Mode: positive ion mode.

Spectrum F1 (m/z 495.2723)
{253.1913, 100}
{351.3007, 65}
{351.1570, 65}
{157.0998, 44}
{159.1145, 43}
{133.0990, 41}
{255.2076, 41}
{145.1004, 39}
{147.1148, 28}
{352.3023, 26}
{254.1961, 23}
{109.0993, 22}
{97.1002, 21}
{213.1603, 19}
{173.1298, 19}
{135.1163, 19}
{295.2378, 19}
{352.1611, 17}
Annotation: Tentative formulas, best first: C28H40NaO6+ (score 0.11, explains 88%). Fragments with one fitting formula: 145.1004 C11H13+, 135.1163 C10H15+, 97.1002 C7H13+. RT 5.0 min.

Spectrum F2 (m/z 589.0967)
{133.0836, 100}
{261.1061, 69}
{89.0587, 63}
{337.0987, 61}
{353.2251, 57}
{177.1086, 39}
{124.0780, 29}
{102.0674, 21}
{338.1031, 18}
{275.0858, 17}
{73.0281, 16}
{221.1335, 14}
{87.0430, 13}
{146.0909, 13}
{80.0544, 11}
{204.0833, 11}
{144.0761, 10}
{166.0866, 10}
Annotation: Fragments with one fitting formula: 144.0761 C5H10N3O2+, 89.0587 C4H9O2+, 87.0430 C4H7O2+, 73.0281 C3H5O2+. RT 4.7 min.

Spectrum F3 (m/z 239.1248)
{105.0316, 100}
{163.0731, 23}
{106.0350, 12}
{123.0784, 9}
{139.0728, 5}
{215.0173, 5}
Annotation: Not annotated. RT 4.9 min.

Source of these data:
Species: Homo sapiens
Mass spectrometer: maXis
Study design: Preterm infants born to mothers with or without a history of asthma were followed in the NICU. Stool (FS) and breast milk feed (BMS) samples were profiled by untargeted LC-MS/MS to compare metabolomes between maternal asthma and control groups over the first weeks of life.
Sample: material: infant stool; clinical group: preterm infant; method: C18 RP-UHPLC, positive mode, Bruker maXis
Dataset: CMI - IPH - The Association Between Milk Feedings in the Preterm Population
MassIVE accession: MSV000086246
